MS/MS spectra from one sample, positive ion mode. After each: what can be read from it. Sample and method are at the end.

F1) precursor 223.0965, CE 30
strong (>30%): 149.024 [C8H5O3+]
medium (5-30%): 87.045 [C4H7O2+] 89.061 [C4H9O2+] 101.097 107.071 [C4H11O3+] 133.086 150.027 151.097 163.039 [C9H7O3+] 177.055 [C10H9O3+]
Annotation: Likely Diethyl phthalate, CCOC(=O)c1ccccc1C(=O)OCC (C12H14O4, [M+H]+). Elutes at 51.2 min.
Structure candidates for C12H14O4 [M+H]+, most likely first: Diethyl phthalate, CCOC(=O)c1ccccc1C(=O)OCC, p=0.85 | other, p=0.15

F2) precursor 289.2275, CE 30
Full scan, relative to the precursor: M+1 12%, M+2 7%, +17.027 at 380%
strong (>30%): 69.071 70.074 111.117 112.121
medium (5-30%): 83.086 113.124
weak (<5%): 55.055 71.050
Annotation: No confident match or formula. Elutes at 51.3 min.

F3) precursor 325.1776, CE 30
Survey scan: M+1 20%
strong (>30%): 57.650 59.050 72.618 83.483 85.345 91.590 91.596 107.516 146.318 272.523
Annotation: Composition C16H30KO4+; not identified further. This ion alone may not settle the call. Some main peaks are unassigned, so the spectrum may be mixed. Elutes at 51.3 min.

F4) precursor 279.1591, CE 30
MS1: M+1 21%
strong (>30%): 149.024 [C8H5O3+]
medium (5-30%): 57.071 [C4H9+] 150.027 209.081 [C11H13O4+]
weak (<5%): 135.946 153.956 191.070
Annotation: [M+H]+ of C16H22O4; a weak lead is Dibutyl phthalate, CCCCOC(=O)c1ccccc1C(=O)OCCCC or something close to it. Likely class: Benzene and substituted derivatives. Elutes at 51.3 min.
Structure candidates for C16H22O4 [M+H]+, most likely first: Dibutyl phthalate, CCCCOC(=O)c1ccccc1C(=O)OCCCC, p=0.55 | Diisobutyl phthalate, CC(C)COC(=O)c1ccccc1C(=O)OCC(C)C, p=0.11 | other, p=0.34

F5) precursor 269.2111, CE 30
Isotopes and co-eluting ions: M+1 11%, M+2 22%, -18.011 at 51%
strong (>30%): 125.096 [C8H13O+] 126.104 251.201 [C16H27O2+] 269.212 [precursor]
medium (5-30%): 59.050 [C3H7O+] 103.040 [C4H7O3+] 107.085 [C8H11+] 130.889 167.941 259.950
Annotation: Best ion formula, uncertain: C16H29O3+. Elutes at 51.4 min.
Structure candidates for C16H28O3 [M+H]+, most likely first: CCC(C)C1OC(C(C)C(O)CC)=C(C)C(=O)C1C, p=0.17 | other, p=0.83

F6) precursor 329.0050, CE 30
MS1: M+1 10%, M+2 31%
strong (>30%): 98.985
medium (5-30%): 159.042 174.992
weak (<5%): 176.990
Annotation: Tentative formulas, best first: C8H11KN4O6P+, score 0.15. Elutes at 51.4 min.

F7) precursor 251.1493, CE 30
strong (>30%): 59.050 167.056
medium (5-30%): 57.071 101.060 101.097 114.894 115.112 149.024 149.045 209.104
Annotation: No confident match or formula. The spectrum may be mixed. Elutes at 51.6 min.

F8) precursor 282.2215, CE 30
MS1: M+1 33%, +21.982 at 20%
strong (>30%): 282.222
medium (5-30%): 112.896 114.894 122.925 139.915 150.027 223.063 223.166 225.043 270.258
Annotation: Likely siloxane background ion. This scan alone may not settle the call. Elutes at 51.7 min.

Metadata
Organism listed for the study: Reticulitermes speratus
Acquired on: Q Exactive
Sample metadata: isolate: KF_MT548; tissue: King food; organism: Reticulitermes speratus
